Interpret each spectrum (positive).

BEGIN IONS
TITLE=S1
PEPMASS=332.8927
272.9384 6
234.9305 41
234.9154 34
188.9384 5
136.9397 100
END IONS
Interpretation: Likely inorganic or metal-containing ion. RT 28 s.

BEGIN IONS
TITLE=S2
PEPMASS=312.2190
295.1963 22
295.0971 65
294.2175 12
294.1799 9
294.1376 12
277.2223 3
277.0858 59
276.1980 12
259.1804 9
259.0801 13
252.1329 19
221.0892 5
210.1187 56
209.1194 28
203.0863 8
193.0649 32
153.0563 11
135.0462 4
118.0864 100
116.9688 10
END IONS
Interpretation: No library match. No formula scored well. Precursor loses 2 H2O to 276.1980. Fragments with one fitting formula: 118.0864 C5H12NO2+. RT 30 s.

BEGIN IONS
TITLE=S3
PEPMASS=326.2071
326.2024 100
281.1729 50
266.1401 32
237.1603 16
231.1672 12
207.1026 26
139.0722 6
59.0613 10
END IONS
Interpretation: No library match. Formula candidates: C16H28N3O4+ (score 0.77, explains 79%). Top candidate: [M+H]+ of C16H27N3O4. If C16H28N3O4+: peaks explained: 266.1401 C14H20NO4+, 237.1603 C13H21N2O2+, 207.1026 C12H15O3+, 139.0722 C3H11N2O4+, 59.0613 C2H7N2+. RT 34 s.

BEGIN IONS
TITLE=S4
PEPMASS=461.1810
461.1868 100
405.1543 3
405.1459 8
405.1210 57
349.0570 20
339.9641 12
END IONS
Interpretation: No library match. Formula candidates: C25H25N4O5+ (score 0.11, explains 78%). Precursor loses C4H8 to 405.1210. RT 45 s.

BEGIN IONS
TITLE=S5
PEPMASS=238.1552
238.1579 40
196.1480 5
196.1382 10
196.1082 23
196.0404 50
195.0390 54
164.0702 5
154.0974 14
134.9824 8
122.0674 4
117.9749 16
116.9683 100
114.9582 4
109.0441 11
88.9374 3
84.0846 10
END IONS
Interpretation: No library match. No formula scored well. Precursor loses C3H6 to 196.1082. Fragments with one fitting formula: 154.0974 C7H12N3O+. RT 60 s.

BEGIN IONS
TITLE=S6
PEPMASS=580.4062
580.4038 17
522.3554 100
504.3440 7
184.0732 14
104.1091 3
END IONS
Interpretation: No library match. No formula scored well. RT 111 s.

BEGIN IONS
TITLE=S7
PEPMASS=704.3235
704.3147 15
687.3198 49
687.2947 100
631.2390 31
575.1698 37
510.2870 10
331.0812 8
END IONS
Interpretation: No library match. Formula candidates: C37H48F2NO10+ (score 0.17, explains 96%). RT 230 s.

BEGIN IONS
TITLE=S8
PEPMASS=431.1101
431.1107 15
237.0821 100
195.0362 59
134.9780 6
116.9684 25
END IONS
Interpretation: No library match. No formula scored well. RT 233 s.

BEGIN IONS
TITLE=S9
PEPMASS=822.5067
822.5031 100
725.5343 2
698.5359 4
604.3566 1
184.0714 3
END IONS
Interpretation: Best ion formula, uncertain: C46H74NNaO8P+. Another ion of the same compound would help confirm this. RT 305 s.

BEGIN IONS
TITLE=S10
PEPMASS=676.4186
658.5336 3
185.0762 15
184.0730 100 C5H15NO4P+
125.0005 4
END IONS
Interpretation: Likely the lipid PC 26:3;O2 (C34H62NO10P, [M+H]+). RT 306 s.

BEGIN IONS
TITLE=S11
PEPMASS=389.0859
371.0531 17 C18H11F2N3O2S+•
195.0362 100
134.9791 5
116.9691 37
END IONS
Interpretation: C18H15F2N4O2S+; most likely C18H14F2N4O2S as [M+H]+. No structure assigned. RT 311 s.
Ranked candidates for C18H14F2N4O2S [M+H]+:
  CCOc1ccc2nc(NC(=O)c3ccc4nc(C(F)F)[nH]c4c3)sc2c1: 0.43
  other: 0.57

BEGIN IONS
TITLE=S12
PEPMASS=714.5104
714.5056 53 C39H73NO8P+ (precursor)
573.4876 100 C37H65O4+
184.0723 10
END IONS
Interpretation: Best ion formula, uncertain: C39H73NO8P+. This scan alone may not settle the call. RT 354 s.

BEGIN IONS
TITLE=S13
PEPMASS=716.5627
716.5623 100 C40H79NO7P+ (precursor)
698.5549 8
698.5340 3
575.5012 20 C37H67O4+
574.5123 2
574.5004 3
573.4882 1
536.5247 2
518.5092 1
518.4911 2 C34H64NO2+
355.0863 1
264.2728 2
184.0734 28 C5H15NO4P+
125.0004 1
END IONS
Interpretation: C40H79NO7P+; most likely C40H78NO7P as [M+H]+. No structure assigned. RT 359 s.

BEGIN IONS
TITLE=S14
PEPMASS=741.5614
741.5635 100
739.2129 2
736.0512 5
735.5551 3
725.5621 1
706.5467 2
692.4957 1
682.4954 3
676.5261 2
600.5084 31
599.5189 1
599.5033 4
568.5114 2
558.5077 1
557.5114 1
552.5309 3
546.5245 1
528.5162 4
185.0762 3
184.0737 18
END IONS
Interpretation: Best ion formula, uncertain: C42H79NO7P+. The selected precursor is its M+1 isotope peak. RT 360 s.

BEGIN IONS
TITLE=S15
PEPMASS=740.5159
599.5009 100 C37H68NaO4+
185.0746 3
184.0734 20
END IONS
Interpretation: Best ion formula, uncertain: C39H76NNaO8P+. RT 362 s.

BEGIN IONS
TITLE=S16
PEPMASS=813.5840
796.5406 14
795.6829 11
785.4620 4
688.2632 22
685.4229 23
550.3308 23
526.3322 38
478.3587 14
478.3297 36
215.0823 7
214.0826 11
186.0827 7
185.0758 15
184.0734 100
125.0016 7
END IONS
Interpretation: Best ion formula, uncertain: C45H83NO9P+. RT 368 s.

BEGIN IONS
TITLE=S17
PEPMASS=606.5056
606.5082 65 C37H68NO5+ (precursor)
589.4760 34
571.4974 10
571.4730 100 C37H63O4+
337.2817 48
335.2610 58
311.6688 11
311.2609 80 C22H33N+•
309.2517 14
309.2343 7
261.2173 10
69.0727 7
END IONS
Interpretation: Best ion formula, uncertain: C37H68NO5+. This scan alone may not settle the call. RT 404 s.

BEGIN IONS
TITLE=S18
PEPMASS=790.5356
790.5344 100 C45H77NO8P+ (precursor)
788.0054 1
747.4950 8 C43H72O8P+
731.5012 4 C43H72O7P+
667.5229 2 C43H72O3P+
649.5726 1
649.5120 15
627.5372 3 C41H71O4+
610.5755 1
605.5483 18 C39H73O4+
528.3476 1 C28H51NO6P+
186.0817 2
185.0707 1
184.0724 8 C9H12O4+•
164.0086 2
END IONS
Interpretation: Best ion formula, uncertain: C45H77NO8P+. This scan alone may not settle the call. RT 420 s.

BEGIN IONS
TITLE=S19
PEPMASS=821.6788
819.0178 5
763.6033 59
762.5963 5
185.0764 14
184.0735 100 C5H15NO4P+
END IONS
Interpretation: Best ion formula, uncertain: C45H94N2O8P+. RT 428 s.

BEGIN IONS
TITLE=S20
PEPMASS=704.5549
704.5637 83 C39H79NO7P+ (precursor)
563.5703 13
563.5344 100
184.0732 13 C5H15NO4P+
END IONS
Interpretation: Best ion formula, uncertain: C39H79NO7P+. RT 432 s.

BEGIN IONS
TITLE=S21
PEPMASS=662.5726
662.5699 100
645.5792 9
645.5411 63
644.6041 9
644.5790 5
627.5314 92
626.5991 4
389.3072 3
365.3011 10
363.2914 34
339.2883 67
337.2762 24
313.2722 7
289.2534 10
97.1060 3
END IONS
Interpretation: Best ion formula, uncertain: C41H76NO5+. This scan alone may not settle the call. RT 472 s.

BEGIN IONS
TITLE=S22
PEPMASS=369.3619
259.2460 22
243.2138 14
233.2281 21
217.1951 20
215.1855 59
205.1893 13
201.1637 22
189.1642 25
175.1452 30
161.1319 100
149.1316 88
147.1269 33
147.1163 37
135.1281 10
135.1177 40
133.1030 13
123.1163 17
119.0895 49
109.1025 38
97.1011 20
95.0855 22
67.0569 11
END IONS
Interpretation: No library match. No formula scored well. Fragments with one fitting formula: 161.1319 C12H17+, 147.1163 C11H15+, 135.1177 C10H15+, 123.1163 C9H15+, 97.1011 C7H13+, 95.0855 C7H11+. RT 477 s.

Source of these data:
Source given for the study: Homo sapiens/Rattus norvegicus
Study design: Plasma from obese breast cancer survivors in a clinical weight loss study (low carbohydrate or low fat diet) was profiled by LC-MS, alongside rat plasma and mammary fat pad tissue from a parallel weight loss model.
Method: QTOF positive mode
Study: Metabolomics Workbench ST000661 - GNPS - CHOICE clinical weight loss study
